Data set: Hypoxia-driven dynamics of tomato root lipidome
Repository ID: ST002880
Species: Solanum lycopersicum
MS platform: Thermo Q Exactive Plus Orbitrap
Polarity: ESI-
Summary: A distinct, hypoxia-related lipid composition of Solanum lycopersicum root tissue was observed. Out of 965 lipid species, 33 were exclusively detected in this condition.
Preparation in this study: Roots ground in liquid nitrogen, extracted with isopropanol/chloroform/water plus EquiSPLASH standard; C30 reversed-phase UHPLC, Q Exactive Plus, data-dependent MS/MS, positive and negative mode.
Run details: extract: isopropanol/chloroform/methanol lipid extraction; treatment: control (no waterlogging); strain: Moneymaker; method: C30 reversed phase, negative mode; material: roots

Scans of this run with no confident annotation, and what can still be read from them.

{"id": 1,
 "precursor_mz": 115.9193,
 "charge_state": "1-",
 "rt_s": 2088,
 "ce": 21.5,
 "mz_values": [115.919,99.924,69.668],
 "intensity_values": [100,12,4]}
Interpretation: Reads as inorganic or metal-containing ion. This scan alone may not settle the call. Estimated probability 0.78.

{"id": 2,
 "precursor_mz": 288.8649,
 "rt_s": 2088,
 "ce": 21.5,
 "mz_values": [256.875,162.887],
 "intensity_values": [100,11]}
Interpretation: Reads as inorganic or metal-containing ion. This scan alone may not settle the call. Estimated probability 0.78.

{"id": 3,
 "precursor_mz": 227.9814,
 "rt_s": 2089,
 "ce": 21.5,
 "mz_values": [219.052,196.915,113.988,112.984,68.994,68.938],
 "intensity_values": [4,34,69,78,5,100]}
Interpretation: Reads as inorganic or metal-containing ion. Estimated probability 0.80.

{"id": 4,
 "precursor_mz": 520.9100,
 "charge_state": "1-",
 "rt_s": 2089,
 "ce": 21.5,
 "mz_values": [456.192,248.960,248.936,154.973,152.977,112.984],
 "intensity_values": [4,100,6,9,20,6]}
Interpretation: Reads as inorganic or metal-containing ion. Estimated probability 0.80.

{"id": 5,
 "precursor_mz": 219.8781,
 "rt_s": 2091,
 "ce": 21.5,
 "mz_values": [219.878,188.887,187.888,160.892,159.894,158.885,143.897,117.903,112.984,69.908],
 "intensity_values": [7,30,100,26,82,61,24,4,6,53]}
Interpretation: Reads as inorganic or metal-containing ion. Estimated probability 0.80.

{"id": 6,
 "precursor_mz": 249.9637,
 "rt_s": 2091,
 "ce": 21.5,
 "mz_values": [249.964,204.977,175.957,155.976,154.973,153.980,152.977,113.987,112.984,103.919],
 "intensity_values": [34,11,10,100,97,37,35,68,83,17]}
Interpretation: Reads as inorganic or metal-containing ion. Estimated probability 0.80.

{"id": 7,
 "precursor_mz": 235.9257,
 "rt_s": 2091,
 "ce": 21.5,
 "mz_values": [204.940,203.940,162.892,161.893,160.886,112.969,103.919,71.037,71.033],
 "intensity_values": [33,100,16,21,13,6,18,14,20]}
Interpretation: Reads as inorganic or metal-containing ion. Estimated probability 0.80.

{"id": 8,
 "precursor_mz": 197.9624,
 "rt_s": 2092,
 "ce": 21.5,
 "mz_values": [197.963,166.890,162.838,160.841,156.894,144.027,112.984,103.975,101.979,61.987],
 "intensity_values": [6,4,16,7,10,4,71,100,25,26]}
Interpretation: Reads as inorganic or metal-containing ion. Estimated probability 0.80.

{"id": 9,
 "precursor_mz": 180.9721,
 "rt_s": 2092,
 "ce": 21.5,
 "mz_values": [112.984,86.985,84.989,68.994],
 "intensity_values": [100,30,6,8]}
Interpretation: Reads as inorganic or metal-containing ion. Estimated probability 0.80.

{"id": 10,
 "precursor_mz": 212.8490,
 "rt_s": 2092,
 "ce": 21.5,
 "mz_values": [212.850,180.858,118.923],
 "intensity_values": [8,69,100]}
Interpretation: Reads as inorganic or metal-containing ion. Estimated probability 0.80. The spectrum may be mixed.

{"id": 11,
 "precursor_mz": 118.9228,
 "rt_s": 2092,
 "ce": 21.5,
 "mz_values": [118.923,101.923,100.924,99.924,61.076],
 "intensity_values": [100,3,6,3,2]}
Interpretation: Reads as inorganic or metal-containing ion. Estimated probability 0.80.

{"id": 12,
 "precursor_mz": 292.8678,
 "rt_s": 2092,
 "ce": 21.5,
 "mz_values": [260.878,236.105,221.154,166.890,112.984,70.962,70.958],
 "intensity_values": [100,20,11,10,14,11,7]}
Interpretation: Reads as inorganic or metal-containing ion. Estimated probability 0.80.

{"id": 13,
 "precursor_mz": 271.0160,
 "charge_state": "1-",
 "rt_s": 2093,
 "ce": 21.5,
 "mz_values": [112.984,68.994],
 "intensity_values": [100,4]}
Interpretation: Reads as inorganic or metal-containing ion. Estimated probability 0.80.

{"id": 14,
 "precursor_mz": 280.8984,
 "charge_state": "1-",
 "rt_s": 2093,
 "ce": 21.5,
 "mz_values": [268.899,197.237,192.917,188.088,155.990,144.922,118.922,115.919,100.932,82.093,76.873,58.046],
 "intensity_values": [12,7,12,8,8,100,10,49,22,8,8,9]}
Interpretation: Reads as inorganic or metal-containing ion. Estimated probability 0.80.

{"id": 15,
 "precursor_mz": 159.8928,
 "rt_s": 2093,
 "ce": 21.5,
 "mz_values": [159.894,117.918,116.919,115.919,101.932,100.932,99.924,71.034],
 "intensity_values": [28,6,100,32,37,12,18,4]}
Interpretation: Reads as inorganic or metal-containing ion. Estimated probability 0.80. The spectrum may be mixed.

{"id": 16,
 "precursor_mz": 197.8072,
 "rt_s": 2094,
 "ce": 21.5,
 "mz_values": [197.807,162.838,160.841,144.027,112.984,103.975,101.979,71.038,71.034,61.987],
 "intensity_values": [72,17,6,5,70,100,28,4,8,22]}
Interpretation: Reads as inorganic or metal-containing ion. Estimated probability 0.80. The spectrum may be mixed.

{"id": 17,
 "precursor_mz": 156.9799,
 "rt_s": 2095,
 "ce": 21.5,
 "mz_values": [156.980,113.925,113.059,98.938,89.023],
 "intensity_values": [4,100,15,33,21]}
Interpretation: Reads as inorganic or metal-containing ion. Estimated probability 0.80.

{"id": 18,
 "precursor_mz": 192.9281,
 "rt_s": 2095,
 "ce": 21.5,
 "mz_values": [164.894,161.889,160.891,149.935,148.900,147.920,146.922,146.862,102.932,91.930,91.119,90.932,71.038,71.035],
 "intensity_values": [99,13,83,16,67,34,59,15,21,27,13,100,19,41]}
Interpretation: Reads as inorganic or metal-containing ion. Estimated probability 0.80. The spectrum may be mixed.

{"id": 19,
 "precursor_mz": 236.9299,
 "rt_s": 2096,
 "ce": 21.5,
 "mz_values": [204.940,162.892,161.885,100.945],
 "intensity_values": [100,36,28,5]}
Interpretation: Reads as inorganic or metal-containing ion. Estimated probability 0.80.

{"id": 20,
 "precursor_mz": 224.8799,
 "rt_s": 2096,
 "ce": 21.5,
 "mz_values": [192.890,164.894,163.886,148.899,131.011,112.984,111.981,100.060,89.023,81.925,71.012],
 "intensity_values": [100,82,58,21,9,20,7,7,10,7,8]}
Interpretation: Reads as inorganic or metal-containing ion. Estimated probability 0.80.

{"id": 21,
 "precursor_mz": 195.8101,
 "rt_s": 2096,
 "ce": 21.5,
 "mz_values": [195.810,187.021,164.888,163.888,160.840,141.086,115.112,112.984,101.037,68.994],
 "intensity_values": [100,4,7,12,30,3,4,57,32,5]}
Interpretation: Reads as inorganic or metal-containing ion. Estimated probability 0.80.

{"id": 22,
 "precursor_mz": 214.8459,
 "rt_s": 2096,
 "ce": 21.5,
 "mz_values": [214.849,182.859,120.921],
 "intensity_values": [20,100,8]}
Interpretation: Reads as inorganic or metal-containing ion. This scan alone may not settle the call. Estimated probability 0.78. The spectrum may be mixed.

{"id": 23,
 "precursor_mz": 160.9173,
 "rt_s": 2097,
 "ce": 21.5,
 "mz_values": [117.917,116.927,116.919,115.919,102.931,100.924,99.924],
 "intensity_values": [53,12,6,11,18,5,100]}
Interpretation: Reads as inorganic or metal-containing ion. Estimated probability 0.80. The spectrum may be mixed.

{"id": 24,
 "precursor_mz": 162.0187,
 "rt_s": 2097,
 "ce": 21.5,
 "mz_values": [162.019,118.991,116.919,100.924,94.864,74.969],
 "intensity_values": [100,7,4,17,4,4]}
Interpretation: Reads as inorganic or metal-containing ion. Estimated probability 0.65. The spectrum may be mixed.

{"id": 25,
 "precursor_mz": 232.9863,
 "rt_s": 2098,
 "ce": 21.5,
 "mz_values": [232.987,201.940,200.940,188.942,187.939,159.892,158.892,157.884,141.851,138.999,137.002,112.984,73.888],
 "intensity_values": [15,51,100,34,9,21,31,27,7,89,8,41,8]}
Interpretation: Reads as inorganic or metal-containing ion. Estimated probability 0.80. The spectrum may be mixed.

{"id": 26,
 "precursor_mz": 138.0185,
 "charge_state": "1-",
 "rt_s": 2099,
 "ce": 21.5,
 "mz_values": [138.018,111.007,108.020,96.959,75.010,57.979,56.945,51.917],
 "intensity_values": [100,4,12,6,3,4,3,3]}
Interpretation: Reads as inorganic or metal-containing ion. This scan alone may not settle the call. Estimated probability 0.78.

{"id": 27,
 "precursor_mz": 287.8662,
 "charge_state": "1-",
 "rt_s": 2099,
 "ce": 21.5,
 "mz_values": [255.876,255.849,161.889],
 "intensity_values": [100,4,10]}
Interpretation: Reads as inorganic or metal-containing ion. This scan alone may not settle the call. Estimated probability 0.78.

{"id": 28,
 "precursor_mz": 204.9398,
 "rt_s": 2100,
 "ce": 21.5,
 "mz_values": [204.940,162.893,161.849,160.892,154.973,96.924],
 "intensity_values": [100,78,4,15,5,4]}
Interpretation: Reads as inorganic or metal-containing ion. Estimated probability 0.80.

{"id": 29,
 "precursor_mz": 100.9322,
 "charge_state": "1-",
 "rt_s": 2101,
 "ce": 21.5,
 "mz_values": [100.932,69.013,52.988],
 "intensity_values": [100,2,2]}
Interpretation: Reads as inorganic or metal-containing ion. This scan alone may not settle the call. Estimated probability 0.78.
